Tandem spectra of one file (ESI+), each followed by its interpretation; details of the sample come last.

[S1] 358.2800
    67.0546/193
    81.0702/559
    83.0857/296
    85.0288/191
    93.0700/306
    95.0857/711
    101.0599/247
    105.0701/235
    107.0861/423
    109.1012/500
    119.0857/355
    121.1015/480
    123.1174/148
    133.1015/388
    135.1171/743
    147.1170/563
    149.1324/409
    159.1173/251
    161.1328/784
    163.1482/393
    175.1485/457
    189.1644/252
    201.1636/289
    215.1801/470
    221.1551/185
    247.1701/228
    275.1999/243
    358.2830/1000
By mass alone: 149.1324 C11H17+, 147.1170 C11H15+, 135.1171 C10H15+, 133.1015 C10H13+, 123.1174 C9H15+, 121.1015 C9H13+, 119.0857 C9H11+, 109.1012 C8H13+, 107.0861 C8H11+, 105.0701 C8H9+, 101.0599 C5H9O2+, 95.0857 C7H11+, 93.0700 C7H9+, 85.0288 C4H5O2+, 83.0857 C6H11+, 81.0702 C6H9+, 67.0546 C5H7+. No formula scored well. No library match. RT = 5.6 min

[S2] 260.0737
    228.0478/145 [C13H10NOS+ loss of CH4O]
    245.0508/1000 [C13H11NO2S+•]
    246.0540/77
    260.0742/768 [C14H14NO2S+ precursor]
Best ion formula, uncertain: C14H14NO2S+. Confidence 0.53. RT = 5.6 min

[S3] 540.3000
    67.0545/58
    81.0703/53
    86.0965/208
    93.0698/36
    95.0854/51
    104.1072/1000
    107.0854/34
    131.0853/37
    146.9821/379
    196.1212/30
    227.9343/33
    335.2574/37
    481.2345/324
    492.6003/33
By mass alone: 104.1072 C5H14NO+, 95.0854 C7H11+, 86.0965 C5H12N+, 81.0703 C6H9+, 67.0545 C5H7+. No formula scored well. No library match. RT = 5.6 min

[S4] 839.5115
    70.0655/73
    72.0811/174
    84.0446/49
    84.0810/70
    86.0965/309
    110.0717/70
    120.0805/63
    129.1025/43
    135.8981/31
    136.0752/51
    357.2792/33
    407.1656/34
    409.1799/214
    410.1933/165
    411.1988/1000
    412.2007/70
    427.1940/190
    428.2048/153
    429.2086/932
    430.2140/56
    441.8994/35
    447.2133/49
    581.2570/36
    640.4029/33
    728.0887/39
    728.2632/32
By mass alone: 120.0805 C8H10N+, 86.0965 C5H12N+, 84.0810 C5H10N+, 72.0811 C4H10N+, 70.0655 C4H8N+. No formula scored well. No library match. RT = 5.7 min

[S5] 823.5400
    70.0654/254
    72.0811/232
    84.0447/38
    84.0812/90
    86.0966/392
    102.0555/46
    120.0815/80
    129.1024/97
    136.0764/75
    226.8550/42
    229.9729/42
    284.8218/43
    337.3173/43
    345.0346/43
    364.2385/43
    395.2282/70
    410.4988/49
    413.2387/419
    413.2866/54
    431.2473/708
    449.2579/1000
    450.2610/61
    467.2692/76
By mass alone: 136.0764 C8H10NO+, 129.1024 C6H13N2O+, 120.0815 C8H10N+, 86.0966 C5H12N+, 84.0812 C5H10N+, 72.0811 C4H10N+, 70.0654 C4H8N+. No formula scored well. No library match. RT = 5.7 min

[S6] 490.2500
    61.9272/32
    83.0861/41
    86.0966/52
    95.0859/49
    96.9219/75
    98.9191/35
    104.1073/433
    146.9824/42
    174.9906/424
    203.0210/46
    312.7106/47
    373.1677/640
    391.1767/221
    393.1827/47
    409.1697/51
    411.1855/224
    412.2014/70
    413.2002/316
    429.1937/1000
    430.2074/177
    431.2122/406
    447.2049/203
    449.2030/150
By mass alone: 104.1073 C5H14NO+, 86.0966 C5H12N+. No formula scored well. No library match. RT = 5.7 min

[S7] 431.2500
    158.0964/39
    174.9909/32
    176.9858/44
    271.1813/41 [C17H23N2O+ loss of C11H9F]
    373.1662/36
    375.1644/188
    395.2270/131
    413.2372/1000 [C28H30FN2+ loss of H2O]
    414.2380/81
    431.2477/843 [C28H32FN2O+ precursor]
Best ion formula, uncertain: C28H32FN2O+. This scan alone may not settle the call. Confidence 0.86. RT = 5.7 min

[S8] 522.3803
    60.0813/165 [C3H10N+]
    85.0286/1000 [C4H5O2+]
    104.1071/142 [C5H14NO+]
    123.0443/515 [C7H7O2+]
    145.0865/31
    148.0040/48
    184.0738/122 [C9H12O4+•]
    217.8192/36
    279.1743/31
    333.2800/51 [C22H37O2+ loss of C8H15NO4]
    361.2753/288 [C23H37O3+ loss of C7H15NO3]
    522.3795/615 [C30H52NO6+ precursor]
Ion C30H52NO6+, likely [M+H]+ of C30H51NO6; structure open. This scan alone may not settle the call. Confidence 0.85. RT = 5.7 min.
Possible structures for C30H51NO6 [M+H]+ (probability): 15% C[N+](C)(C)CC(CC(=O)[O-])OC(=O)CCCCCCCCCCCCCCCCc1cc(O)cc(O)c1 (in silico); 85% none of these

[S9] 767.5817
    81.0701/76 [C6H9+]
    95.0857/68 [C7H11+]
    107.0859/49 [C8H11+]
    109.1014/47 [C8H13+]
    119.0857/37
    121.1013/56 [C9H13+]
    133.1016/33
    135.1170/94 [C10H15+]
    147.1169/64 [C11H15+]
    149.1327/67 [C11H17+]
    161.1326/60 [C12H17+]
    163.1481/43 [C12H19+]
    175.1486/68 [C13H19+]
    189.1638/54 [C14H21+]
    195.1385/65 [C12H19O2+]
    201.1637/42 [C15H21+]
    203.1797/38
    215.1799/115 [C16H23+]
    221.1540/65 [C14H21O2+]
    229.1949/50 [C17H25+]
    243.2107/44 [C18H27+]
    247.1693/66 [C16H23O2+]
    261.1847/45 [C17H25O2+]
    275.2007/48 [C18H27O2+]
    321.2577/65 [C24H33+]
    339.2687/133 [C24H35O+]
    357.2794/1000 [C24H37O2+]
    358.2827/95
Tentatively CC(CCC(=O)OC1CCC2(C)C(CCC3C2CC(O)C2(C)C(C(C)CCC(=O)O)CCC32)C1)C1CCC2C3CCC4CC(O)CCC4(C)C3CC(O)C12C or a related isomer (C48H78O7, [M+H]+). Confidence 0.51. RT = 5.7 min

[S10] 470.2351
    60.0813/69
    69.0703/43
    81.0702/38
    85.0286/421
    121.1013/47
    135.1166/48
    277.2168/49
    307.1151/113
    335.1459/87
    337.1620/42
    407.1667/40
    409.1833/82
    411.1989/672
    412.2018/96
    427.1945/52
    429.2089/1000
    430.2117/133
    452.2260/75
Ranked ion formulas (unconfirmed): C27H36NO4S+ (85% of fragment height); C21H37NNaO9+ (85% of fragment height); C18H36N3O11+ (82% of fragment height). Assuming C27H36NO4S+: fragment formulas: 452.2260 C27H34NO3S+, 429.2089 C25H33O4S+, 427.1945 C25H31O4S+, 411.1989 C25H31O3S+, 409.1833 C25H29O3S+, 407.1667 C25H27O3S+, 337.1620 C22H25OS+, 335.1459 C22H23OS+, 307.1151 C20H19OS+, 277.2168 C18H29O2+, 135.1166 C10H15+, 121.1013 C9H13+, 85.0286 C4H5O2+, 69.0703 C5H9+, 60.0813 C3H10N+. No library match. RT = 5.7 min

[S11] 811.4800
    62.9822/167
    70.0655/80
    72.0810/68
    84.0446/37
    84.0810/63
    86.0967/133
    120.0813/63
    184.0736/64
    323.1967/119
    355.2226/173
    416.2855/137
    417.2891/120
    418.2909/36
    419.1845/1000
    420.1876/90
By mass alone: 120.0813 C8H10N+, 86.0967 C5H12N+, 84.0810 C5H10N+, 72.0810 C4H10N+, 70.0655 C4H8N+. No formula scored well. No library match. RT = 5.7 min

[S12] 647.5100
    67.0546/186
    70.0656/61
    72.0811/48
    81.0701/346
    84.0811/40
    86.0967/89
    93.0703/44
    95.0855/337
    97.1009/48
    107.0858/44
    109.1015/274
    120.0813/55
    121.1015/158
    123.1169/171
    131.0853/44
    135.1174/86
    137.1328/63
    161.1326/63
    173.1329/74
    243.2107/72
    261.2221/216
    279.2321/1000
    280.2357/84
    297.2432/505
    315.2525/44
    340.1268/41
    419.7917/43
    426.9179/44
By mass alone: 173.1329 C13H17+, 161.1326 C12H17+, 137.1328 C10H17+, 135.1174 C10H15+, 123.1169 C9H15+, 121.1015 C9H13+, 120.0813 C8H10N+, 109.1015 C8H13+, 95.0855 C7H11+, 86.0967 C5H12N+, 81.0701 C6H9+, 70.0656 C4H8N+, 67.0546 C5H7+. Ranked ion formulas (unconfirmed): C37H67N4O5+ (96% of fragment height). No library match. RT = 5.8 min

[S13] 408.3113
    75.0266/70
    92.0529/34
    95.0857/41 [C7H11+]
    107.0856/42 [C8H11+]
    121.1012/44 [C9H13+]
    133.1012/30
    135.1172/70 [C10H15+]
    145.1012/43 [C11H13+]
    147.1167/47 [C11H15+]
    159.1173/57 [C12H15+]
    161.1326/37
    187.1483/31
    199.1485/41 [C15H19+]
    211.1489/42 [C16H19+ loss of C8H23NO4]
    213.1633/58 [C16H21+ loss of C8H21NO4]
    227.1798/34
    241.1589/38
    243.2109/216 [C18H27+ loss of C6H15NO4]
    285.2219/32
    319.2417/102 [C24H31+ loss of H11NO4]
    337.2529/471 [C24H33O+ loss of H9NO3]
    338.2562/38
    355.2639/1000 [C24H35O2+ loss of 2 H2O + NH3]
    356.2677/98
    373.2744/309 [C24H37O3+ loss of H2O + NH3]
    374.2778/31
    408.3126/53 [C24H42NO4+ precursor]
Tentatively 7alpha-hydroxy-3-oxo-5beta-cholan-24-oate, CC(CCC(=O)O)C1CCC2C3C(O)CC4CC(=O)CCC4(C)C3CCC12C or a related isomer (C24H38O4, [M+NH4]+). Confidence 0.67. RT = 5.8 min.
Possible structures for C24H38O4 [M+NH4]+ (probability): 30% Apocholic acid, CC(CCC(=O)O)C1CCC2=C3CCC4CC(O)CCC4(C)C3CC(O)C21C; 12% 7alpha-hydroxy-3-oxo-5beta-cholan-24-oate, CC(CCC(=O)O)C1CCC2C3C(O)CC4CC(=O)CCC4(C)C3CCC12C; 58% none of these

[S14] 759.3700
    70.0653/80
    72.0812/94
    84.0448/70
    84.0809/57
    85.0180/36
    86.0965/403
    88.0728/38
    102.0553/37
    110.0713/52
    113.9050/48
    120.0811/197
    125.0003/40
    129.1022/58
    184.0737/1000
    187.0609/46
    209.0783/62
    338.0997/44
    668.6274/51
By mass alone: 129.1022 C6H13N2O+, 120.0811 C8H10N+, 110.0713 C5H8N3+, 86.0965 C5H12N+, 84.0809 C5H10N+, 84.0448 C4H6NO+, 72.0812 C4H10N+, 70.0653 C4H8N+. No formula scored well. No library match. RT = 5.8 min

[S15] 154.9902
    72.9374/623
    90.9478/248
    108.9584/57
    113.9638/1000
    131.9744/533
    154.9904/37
Reads as inorganic or metal-containing ion. Confidence 0.80. RT = 5.8 min

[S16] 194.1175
    58.0657/182 [C3H8N+ loss of C8H8O2]
    70.9421/33
    93.0699/17
    111.9685/185
    112.9668/49
    129.9789/80
    130.9670/18
    133.1014/36 [C10H13+ loss of CH3NO2]
    135.0442/567 [C8H7O2+ loss of C3H9N]
    135.1172/31 [C10H15+ loss of CHNO2]
    147.0635/51
    148.9772/38
    194.1178/1000 [C11H16NO2+ precursor]
Ion C11H16NO2+, likely [M]+ of C11H16NO2; structure open. Confidence 0.72. RT = 5.8 min.
Possible structures for C11H16NO2 [M]+ (probability): 50% (4-carboxyphenyl)methyl-trimethylazanium, C[N+](C)(C)Cc1ccc(C(=O)O)cc1; 50% none of these

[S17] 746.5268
    57.0340/51 [C3H5O+]
    59.0497/1000 [C3H7O+]
    72.0811/50
    86.0965/101
    103.0755/131 [C5H11O2+]
    117.0914/152 [C6H13O2+]
    131.0705/983 [C6H11O3+]
    175.1328/67 [C9H19O3+]
Best ion formula, uncertain: C36H76NO14+. Confidence 0.78. RT = 5.8 min

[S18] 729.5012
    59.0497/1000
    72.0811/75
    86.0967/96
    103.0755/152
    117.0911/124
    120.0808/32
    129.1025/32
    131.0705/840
By mass alone: 131.0705 C6H11O3+, 117.0911 C6H13O2+, 103.0755 C5H11O2+, 86.0967 C5H12N+, 72.0811 C4H10N+, 59.0497 C3H7O+. No formula scored well. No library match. RT = 5.8 min

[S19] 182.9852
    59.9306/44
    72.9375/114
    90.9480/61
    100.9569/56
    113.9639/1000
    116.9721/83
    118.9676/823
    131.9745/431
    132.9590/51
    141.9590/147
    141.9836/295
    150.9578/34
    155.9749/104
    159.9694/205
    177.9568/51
Reads as inorganic or metal-containing ion. Confidence 0.80. RT = 5.9 min

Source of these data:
Species: Mus musculus
MS platform: Q Exactive
Preparation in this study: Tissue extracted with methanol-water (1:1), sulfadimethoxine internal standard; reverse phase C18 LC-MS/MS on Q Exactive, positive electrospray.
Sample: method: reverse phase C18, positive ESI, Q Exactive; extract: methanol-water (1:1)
Data set: ABX 3D Mouse Plates 1-16
Accession: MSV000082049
